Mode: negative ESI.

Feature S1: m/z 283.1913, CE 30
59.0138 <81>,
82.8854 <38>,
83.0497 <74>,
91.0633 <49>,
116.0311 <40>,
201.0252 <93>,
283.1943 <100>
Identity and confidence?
Tentative composition C16H27O4-. This scan alone may not settle the call. The spectrum may be mixed. Retention 30.0 min.

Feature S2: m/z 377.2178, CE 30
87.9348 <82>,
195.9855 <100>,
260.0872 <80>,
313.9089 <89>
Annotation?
Tentative composition C18H33O8-. This scan alone may not settle the call. Some main peaks are unassigned, so the spectrum may be mixed. The spectrum may be mixed. Retention 30.0 min.

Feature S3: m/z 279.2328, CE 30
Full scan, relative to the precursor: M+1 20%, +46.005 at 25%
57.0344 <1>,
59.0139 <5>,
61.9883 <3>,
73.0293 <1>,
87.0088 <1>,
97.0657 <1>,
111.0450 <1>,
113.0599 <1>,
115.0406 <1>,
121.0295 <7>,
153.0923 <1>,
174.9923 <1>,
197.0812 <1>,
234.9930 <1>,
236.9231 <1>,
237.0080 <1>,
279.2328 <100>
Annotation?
Composition C18H31O2-; not identified further. Retention 30.0 min.

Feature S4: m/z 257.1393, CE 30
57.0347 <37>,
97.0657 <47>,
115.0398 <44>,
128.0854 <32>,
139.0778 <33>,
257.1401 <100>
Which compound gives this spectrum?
Tentative composition C13H21O5-. Confidence 0.83. The spectrum may be mixed. Retention 30.0 min.
Candidates for C13H22O5 [M-H]-, with the chance of each: 3-acetyl-3-butan-2-yloxycarbonylhexanoic acid, CCCC(CC(=O)O)(C(C)=O)C(=O)OC(C)CC: 0.06 | CC(O)C=CC1(O)C2(C)CC(O)C(O)C1(C)CO2 (in silico): 0.05 | not listed: 0.89
Peak assignments: m/z 257.1401 precursor | m/z 115.0398 C5H7O3- | m/z 97.0657 C6H9O- | m/z 57.0347 C3H5O-

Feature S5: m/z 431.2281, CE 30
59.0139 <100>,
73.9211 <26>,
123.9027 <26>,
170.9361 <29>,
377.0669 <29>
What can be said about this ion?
Composition C21H35O9-; not identified further. This scan alone may not settle the call. Some main peaks are unassigned, so the spectrum may be mixed. The spectrum may be mixed. Retention 30.0 min.

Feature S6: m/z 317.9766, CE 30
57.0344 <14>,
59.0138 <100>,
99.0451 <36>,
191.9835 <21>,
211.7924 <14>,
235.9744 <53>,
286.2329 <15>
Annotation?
No confident formula. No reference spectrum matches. The spectrum may be mixed. Retention 30.0 min.

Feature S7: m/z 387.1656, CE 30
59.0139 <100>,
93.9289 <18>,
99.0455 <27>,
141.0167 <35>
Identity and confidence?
Tentative composition C18H27O9-. Confidence 0.87. The spectrum may be mixed. Retention 30.0 min.
Peak assignments: m/z 99.0455 C5H7O2- | m/z 59.0139 C2H3O2-

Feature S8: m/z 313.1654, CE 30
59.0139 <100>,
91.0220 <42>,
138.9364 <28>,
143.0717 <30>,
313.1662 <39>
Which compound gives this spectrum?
Tentative composition C16H25O6-. Confidence 0.54. The spectrum may be mixed. Retention 30.0 min.
Peak assignments: m/z 313.1662 precursor | m/z 143.0717 C7H11O3- | m/z 59.0139 C2H3O2-

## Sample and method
Species: Caenorhabditis elegans
Instrument: Thermo Orbitrap ID-X Tribrid
This injection: material: whole worms (day 1 adults); method: negative mode lipidomics, C18; time: day 1 adult; medium: NGM plates with OP50, 51 mM NaCl; genotype: osm-8(dr170) ptr-23(dr180) double mutant; chromatography: Reversed phase; Thermo Accucore Vanquish C18+ UHPLC (100 x 2.1mm, 1.5um)
Dataset: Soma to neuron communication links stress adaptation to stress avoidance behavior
